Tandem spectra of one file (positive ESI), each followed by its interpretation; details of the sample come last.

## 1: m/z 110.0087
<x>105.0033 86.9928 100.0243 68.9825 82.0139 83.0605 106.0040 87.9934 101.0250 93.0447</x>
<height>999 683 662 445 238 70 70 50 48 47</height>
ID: Probably not a sample metabolite as such: magnesium adduct ion, MgC3H4NO2+. Estimated probability 0.96. Eluted at 0.2 min.

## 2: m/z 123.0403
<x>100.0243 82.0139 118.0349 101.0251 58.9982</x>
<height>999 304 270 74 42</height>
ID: Probably not a sample metabolite as such: magnesium adduct ion, MgC4H7N2O+. Estimated probability 0.89. Eluted at 0.2 min.

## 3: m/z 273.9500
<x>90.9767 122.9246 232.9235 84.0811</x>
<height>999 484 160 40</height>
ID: Likely inorganic or metal-containing ion. Estimated probability 0.80. Eluted at 0.2 min.

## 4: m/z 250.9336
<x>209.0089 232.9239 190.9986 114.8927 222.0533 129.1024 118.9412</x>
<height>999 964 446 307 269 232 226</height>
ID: Mass differences fit H2O to 232.9239. No confident formula. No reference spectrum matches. Eluted at 0.2 min.

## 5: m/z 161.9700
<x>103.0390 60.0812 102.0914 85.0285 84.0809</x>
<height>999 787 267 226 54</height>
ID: Likely inorganic or metal-containing ion. A better scan would help confirm this. Estimated probability 0.76. Eluted at 0.2 min.

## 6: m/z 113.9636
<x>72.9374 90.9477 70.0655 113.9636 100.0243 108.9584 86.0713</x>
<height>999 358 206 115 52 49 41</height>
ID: Probably not a sample metabolite as such: iron adduct ion, FeC2H4NO+. Estimated probability 0.97. Eluted at 0.2 min.

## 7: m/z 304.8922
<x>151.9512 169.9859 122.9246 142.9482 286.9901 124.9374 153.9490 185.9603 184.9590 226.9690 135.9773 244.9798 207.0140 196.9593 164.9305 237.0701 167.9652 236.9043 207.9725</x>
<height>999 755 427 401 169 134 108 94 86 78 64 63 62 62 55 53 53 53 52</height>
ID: Likely inorganic or metal-containing ion. Estimated probability 0.80. Eluted at 0.2 min.

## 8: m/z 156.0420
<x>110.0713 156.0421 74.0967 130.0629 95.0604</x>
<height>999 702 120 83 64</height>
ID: Likely inorganic or metal-containing ion. A better scan would help confirm this. Estimated probability 0.78. Eluted at 0.2 min.

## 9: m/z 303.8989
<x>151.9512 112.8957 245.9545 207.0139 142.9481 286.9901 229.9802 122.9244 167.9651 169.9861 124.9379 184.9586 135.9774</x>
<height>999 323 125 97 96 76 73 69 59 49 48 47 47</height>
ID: Likely inorganic or metal-containing ion. Estimated probability 0.80. Eluted at 0.2 min.

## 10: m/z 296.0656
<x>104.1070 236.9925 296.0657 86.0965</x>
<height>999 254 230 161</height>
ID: Mass differences fit C3H9N to 236.9925. Peaks explained: 236.9925 C5H11KO6P+, 104.1070 C5H14NO+, 86.0965 C5H12N+. Likely Glycero-3-phosphocholine, C[N+](C)(C)CCOP(=O)([O-])OCC(O)CO (C8H20NO6P, [M+K]+). Class: Glycerophospholipids. Estimated probability 0.87. Eluted at 0.3 min.
Chance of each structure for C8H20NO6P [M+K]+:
Glycero-3-phosphocholine, C[N+](C)(C)CCOP(=O)([O-])OCC(O)CO (87%)
something else (13%)

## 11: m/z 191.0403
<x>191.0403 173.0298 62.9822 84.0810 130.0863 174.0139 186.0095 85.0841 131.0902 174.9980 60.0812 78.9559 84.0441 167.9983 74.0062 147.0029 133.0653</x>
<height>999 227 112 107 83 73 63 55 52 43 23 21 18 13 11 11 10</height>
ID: Mass differences fit NH3 to 174.0139, H2O to 173.0298. No confident formula. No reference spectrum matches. Eluted at 0.3 min.

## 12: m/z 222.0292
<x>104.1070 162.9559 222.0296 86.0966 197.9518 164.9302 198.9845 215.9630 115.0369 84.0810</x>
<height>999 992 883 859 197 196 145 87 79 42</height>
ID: Mass differences fit C3H9N to 162.9559. Main product ions: 162.9559 C2H5KO4P+, 104.1070 C5H14NO+, 86.0966 C5H12N+. Tentatively Phosphocholine, C[N+](C)(C)CCOP(=O)([O-])O (C5H14NO4P, [M+K]+). Class: Organic phosphoric acids and derivatives. Estimated probability 0.62. Eluted at 0.3 min.
Chance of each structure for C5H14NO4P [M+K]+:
Phosphocholine, C[N+](C)(C)CCOP(=O)([O-])O (62%)
something else (38%)

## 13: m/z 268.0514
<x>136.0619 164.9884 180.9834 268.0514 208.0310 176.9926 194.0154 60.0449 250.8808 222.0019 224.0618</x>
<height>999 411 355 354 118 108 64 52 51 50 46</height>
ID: Mass differences fit C2H4O2 to 208.0310. The ion is C9H15KN3O2S+. Another ion of the same compound would help confirm this. Eluted at 0.3 min.

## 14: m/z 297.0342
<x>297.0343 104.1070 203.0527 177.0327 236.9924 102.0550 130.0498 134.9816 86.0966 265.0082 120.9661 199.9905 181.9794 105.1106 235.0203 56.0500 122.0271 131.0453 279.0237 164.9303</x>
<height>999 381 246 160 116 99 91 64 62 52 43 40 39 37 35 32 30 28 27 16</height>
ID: Mass differences fit CH4O to 265.0082, C6H10O5 to 134.9816. By mass alone: 130.0498 C5H8NO3+, 102.0550 C4H8NO2+, 86.0966 C5H12N+, 56.0500 C3H6N+. No confident formula. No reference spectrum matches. Eluted at 0.3 min.

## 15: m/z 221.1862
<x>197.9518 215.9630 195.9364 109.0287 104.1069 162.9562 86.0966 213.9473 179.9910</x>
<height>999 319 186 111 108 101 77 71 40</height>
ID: By mass alone: 104.1069 C5H14NO+, 86.0966 C5H12N+. No confident formula. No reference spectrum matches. Eluted at 0.3 min.

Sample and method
Organism: Mus musculus
Mass spectrometer: Q Exactive
Study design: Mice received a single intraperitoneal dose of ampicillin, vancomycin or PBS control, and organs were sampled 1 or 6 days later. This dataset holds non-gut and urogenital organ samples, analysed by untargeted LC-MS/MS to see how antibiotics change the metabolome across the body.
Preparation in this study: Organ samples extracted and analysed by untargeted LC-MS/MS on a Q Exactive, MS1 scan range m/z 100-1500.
Sex: female
Material: lung
Title: ABX 3D Mouse Plates 22-28
